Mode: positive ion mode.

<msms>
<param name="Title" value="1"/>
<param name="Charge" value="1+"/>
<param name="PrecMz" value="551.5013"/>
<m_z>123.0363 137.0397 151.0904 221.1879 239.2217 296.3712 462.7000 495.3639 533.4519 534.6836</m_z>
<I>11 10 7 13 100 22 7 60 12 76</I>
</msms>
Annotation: Ion formula C35H67O4+; adduct and structure open. A better scan would help confirm this. Retention time: 73.1 min.

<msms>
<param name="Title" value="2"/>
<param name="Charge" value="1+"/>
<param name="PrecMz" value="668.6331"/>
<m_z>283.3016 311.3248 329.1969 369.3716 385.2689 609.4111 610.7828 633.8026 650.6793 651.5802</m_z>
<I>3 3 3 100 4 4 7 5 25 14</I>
<ann>"" "" "" "C24H49O2+" "" "" "" "" "" ""</ann>
</msms>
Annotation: Lipid CE 18:1 (C45H78O2, [M+NH4]+); chains and positions are not fixed. A better scan would help confirm this. Retention time: 73.1 min.

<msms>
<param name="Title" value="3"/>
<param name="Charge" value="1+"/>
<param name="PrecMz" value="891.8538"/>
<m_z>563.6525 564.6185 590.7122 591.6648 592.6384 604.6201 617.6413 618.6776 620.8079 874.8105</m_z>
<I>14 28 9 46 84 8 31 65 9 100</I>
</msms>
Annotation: Tentative composition C57H112NO5+. The selected precursor is its M+1 isotope peak. Retention time: 72.9 min.

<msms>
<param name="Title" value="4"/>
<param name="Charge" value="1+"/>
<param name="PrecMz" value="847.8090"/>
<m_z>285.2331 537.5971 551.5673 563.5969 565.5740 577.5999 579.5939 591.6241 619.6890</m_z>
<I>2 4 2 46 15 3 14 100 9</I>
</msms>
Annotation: Tentative composition C55H107O5+. A better scan would help confirm this. Retention time: 73.0 min.

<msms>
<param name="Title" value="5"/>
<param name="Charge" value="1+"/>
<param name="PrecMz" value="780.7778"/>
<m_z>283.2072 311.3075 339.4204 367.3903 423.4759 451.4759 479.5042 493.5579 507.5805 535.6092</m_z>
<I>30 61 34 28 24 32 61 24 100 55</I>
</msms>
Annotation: Tentative composition C50H102NO4+. A better scan would help confirm this. Retention time: 73.3 min.

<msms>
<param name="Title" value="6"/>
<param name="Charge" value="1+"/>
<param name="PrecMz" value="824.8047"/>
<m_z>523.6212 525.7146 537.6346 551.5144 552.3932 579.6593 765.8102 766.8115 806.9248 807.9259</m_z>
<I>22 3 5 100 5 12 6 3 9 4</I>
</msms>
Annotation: Tentative composition C52H106NO5+. A better scan would help confirm this. Retention time: 72.7 min.

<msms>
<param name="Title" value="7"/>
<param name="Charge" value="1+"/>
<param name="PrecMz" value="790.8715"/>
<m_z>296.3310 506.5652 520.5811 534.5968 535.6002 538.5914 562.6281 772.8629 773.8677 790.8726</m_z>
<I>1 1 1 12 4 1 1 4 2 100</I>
<ann>"C20H42N+" "C35H72N+" "C36H74N+" "C37H76N+" "" "C36H76NO+" "C39H80N+" "C54H110N+ (loss of H2O)" "" "C54H112NO+ precursor"</ann>
</msms>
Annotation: Tentatively N,N-dioctadecyloctadecan-1-amine oxide, CCCCCCCCCCCCCCCCCC[N+]([O-])(CCCCCCCCCCCCCCCCCC)CCCCCCCCCCCCCCCCCC or a related isomer (C54H111NO, [M+H]+). Retention time: 72.6 min.
Possible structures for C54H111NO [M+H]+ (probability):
0.60 N,N-dioctadecyloctadecan-1-amine oxide, CCCCCCCCCCCCCCCCCC[N+]([O-])(CCCCCCCCCCCCCCCCCC)CCCCCCCCCCCCCCCCCC
0.40 other

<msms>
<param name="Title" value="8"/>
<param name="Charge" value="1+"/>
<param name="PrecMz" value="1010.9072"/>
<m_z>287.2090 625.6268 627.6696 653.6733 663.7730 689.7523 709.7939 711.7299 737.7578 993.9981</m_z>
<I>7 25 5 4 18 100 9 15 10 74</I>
<ann>"" "C44H81O+" "" "" "" "C48H97O+" "" "" "" ""</ann>
</msms>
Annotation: Tentative composition C65H120NO6+. Retention time: 73.1 min.

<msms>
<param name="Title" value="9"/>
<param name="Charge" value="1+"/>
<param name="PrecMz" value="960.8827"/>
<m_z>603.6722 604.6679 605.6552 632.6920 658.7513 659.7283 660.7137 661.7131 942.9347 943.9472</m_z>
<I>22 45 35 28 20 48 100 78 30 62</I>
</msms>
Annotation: Tentative composition C61H116NO6+. The selected precursor is its M+2 isotope peak. Retention time: 72.6 min.

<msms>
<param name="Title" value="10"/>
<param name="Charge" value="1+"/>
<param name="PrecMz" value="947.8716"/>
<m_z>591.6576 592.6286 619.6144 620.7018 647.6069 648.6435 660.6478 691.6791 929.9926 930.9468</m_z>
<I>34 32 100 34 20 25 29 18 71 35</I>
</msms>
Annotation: Tentative composition C59H115N2O6+. Another ion of the same compound would help confirm this. Retention time: 72.6 min.

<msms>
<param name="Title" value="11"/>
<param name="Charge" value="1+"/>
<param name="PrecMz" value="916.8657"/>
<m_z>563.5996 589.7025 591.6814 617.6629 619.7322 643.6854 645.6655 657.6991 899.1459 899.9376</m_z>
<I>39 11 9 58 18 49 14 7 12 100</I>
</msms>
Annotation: Tentative composition C59H114NO5+. A better scan would help confirm this. Retention time: 73.0 min.

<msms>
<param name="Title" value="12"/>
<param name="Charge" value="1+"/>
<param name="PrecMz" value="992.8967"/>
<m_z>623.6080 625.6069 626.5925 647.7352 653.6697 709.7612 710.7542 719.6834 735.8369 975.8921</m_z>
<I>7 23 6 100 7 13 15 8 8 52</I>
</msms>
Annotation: Tentative composition C65H118NO5+. A better scan would help confirm this. Retention time: 73.2 min.

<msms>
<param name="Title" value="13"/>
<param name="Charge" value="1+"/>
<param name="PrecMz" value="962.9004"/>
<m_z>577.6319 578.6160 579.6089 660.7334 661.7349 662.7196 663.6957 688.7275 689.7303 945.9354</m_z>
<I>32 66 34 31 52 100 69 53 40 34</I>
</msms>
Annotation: Tentative composition C61H118NO6+. The selected precursor is its M+2 isotope peak. Retention time: 73.1 min.

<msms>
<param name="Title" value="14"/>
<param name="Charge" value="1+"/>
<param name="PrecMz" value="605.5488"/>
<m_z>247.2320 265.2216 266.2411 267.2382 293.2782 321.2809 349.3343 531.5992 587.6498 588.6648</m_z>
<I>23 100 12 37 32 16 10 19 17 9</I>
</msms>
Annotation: Ion formula C39H73O4+; adduct and structure open. A better scan would help confirm this. Retention time: 72.8 min.

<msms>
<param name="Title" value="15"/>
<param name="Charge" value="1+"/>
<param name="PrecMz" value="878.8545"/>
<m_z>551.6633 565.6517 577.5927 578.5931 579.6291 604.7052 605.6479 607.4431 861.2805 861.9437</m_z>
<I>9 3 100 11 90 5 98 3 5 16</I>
<ann>"" "" "C39H77O2+" "" "" "" "" "" "" ""</ann>
</msms>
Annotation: Tentative composition C56H112NO5+. A better scan would help confirm this. Retention time: 73.3 min.

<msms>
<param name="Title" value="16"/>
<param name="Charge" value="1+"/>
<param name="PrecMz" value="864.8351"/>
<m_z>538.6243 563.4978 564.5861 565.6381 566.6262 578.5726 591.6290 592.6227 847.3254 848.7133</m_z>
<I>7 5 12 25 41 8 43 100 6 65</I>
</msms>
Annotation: Tentative composition C55H110NO5+. A better scan would help confirm this. Retention time: 72.9 min.

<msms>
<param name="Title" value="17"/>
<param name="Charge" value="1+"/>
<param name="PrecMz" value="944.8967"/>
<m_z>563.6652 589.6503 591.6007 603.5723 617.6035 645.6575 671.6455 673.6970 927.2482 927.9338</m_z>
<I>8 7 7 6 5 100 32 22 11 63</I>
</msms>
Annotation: Tentative composition C61H118NO5+. A better scan would help confirm this. Retention time: 73.5 min.

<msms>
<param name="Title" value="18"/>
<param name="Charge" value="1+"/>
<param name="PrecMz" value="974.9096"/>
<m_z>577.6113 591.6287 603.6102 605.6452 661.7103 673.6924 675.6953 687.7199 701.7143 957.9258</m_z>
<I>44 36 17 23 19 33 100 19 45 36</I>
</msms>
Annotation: Tentative composition C62H120NO6+. Retention time: 73.3 min.

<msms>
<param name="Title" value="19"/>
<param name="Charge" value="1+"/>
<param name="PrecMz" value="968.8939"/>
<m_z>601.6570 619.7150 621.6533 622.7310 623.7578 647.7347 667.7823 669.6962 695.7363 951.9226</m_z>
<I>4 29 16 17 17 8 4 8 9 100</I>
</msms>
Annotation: Tentative composition C63H118NO5+. A better scan would help confirm this. Much of the strong signal is not assigned to this ion. Retention time: 73.3 min.

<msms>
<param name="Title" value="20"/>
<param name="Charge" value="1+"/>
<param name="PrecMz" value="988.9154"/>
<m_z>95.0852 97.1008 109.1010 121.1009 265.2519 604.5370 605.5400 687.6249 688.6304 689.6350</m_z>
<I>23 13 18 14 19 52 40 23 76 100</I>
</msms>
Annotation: Tentative composition C63H120NO6+. The selected precursor is its M+2 isotope peak. Retention time: 73.1 min.

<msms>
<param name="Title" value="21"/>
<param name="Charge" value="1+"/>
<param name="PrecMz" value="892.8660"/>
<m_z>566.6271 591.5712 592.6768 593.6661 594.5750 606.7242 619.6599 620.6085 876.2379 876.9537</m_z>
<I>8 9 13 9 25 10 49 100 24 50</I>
<ann>"" "C39H75O3+" "C41H86N+" "" "" "" "" "" "" ""</ann>
</msms>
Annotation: Tentative composition C57H114NO5+. Retention time: 73.4 min.

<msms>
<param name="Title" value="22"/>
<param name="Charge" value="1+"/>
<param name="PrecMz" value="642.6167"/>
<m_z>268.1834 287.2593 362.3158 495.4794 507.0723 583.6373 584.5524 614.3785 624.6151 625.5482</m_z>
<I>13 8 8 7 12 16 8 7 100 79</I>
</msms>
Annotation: Tentative composition C43H80NO2+. Retention time: 73.4 min.

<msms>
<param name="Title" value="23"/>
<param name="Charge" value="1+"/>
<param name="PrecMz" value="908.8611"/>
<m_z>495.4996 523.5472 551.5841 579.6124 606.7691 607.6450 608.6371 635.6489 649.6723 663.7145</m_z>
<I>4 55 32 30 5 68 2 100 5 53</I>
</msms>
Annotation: Tentative composition C57H114NO6+. Retention time: 73.2 min.

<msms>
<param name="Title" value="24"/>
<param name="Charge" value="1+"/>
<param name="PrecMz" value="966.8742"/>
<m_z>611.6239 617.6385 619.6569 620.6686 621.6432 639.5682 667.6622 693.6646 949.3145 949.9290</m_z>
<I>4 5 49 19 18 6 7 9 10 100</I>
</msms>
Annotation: Tentative composition C63H114NO5+. The selected precursor is its M+2 isotope peak. Retention time: 72.8 min.

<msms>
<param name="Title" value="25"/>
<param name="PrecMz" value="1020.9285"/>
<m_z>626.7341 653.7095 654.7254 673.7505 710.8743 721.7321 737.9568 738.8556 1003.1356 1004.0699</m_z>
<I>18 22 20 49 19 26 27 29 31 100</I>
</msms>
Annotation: Tentative composition C67H122NO5+. A better scan would help confirm this. Retention time: 73.5 min.

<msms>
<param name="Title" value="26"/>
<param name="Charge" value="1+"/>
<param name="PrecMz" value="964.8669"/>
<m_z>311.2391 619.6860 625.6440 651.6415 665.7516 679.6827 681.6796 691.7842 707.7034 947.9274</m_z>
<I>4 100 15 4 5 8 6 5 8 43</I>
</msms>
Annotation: Tentative composition C63H114NO5+. A better scan would help confirm this. Retention time: 72.6 min.

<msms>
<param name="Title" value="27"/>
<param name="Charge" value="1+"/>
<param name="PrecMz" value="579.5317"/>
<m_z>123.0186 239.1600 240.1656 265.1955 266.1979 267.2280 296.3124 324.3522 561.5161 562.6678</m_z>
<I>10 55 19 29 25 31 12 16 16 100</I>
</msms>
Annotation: Ion formula C37H71O4+; adduct and structure open. A better scan would help confirm this. Retention time: 73.1 min.

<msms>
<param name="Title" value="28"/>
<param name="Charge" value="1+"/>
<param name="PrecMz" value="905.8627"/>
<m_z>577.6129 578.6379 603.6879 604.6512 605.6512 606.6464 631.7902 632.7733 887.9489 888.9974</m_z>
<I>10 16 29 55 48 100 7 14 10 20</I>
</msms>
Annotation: Tentative composition C57H113N2O5+. A better scan would help confirm this. Retention time: 73.0 min.

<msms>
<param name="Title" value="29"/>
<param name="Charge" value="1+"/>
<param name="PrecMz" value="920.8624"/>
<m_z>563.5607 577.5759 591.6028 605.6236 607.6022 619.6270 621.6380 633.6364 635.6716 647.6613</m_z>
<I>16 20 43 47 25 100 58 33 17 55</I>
<ann>"" "" "" "C41H81O2+" "C40H79O3+" "" "" "" "C43H87O2+" ""</ann>
</msms>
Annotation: Tentative composition C58H114NO6+. Likely class: Glycerolipids. Retention time: 72.9 min.

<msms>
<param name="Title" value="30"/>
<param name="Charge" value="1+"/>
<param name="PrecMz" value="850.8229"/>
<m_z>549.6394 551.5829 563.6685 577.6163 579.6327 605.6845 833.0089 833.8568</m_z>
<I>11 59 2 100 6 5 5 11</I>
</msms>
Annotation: Tentative composition C54H108NO5+. A better scan would help confirm this. Retention time: 72.7 min.

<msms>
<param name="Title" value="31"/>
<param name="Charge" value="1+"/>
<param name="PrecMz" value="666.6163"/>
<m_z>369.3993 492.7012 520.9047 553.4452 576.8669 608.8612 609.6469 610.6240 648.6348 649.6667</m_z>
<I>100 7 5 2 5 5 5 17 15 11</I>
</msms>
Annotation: Tentative composition C45H80NO2+. A better scan would help confirm this. Retention time: 72.6 min.

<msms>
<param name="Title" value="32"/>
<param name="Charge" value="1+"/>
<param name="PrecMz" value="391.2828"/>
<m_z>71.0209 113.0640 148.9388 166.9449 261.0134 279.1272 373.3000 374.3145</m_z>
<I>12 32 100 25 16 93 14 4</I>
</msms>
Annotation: Tentative composition C24H39O4+. A better scan would help confirm this. Much of the strong signal is not assigned to this ion. Retention time: 72.8 min.

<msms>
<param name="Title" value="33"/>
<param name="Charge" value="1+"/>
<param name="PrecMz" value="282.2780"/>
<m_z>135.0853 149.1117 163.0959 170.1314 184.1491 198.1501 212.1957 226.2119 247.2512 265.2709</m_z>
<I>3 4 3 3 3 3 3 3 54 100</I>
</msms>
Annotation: Ion formula C18H36NO+; adduct and structure open. A better scan would help confirm this. Much of the strong signal is not assigned to this ion. Retention time: 72.8 min.

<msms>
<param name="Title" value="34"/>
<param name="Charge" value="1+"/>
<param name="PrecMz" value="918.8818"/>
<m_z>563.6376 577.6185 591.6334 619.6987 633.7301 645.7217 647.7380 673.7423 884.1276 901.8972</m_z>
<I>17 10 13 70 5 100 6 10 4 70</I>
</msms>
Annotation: Tentative composition C59H116NO5+. Retention time: 73.4 min.

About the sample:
Organism: Homo sapiens
Mass spectrometer: LTQ Orbitrap Velos
This injection: time: 24 hours; material: Calu-3 2B4 cells; method: lipidomics, positive mode; treatment: MERS-CoV delta4b mutant infection
Study: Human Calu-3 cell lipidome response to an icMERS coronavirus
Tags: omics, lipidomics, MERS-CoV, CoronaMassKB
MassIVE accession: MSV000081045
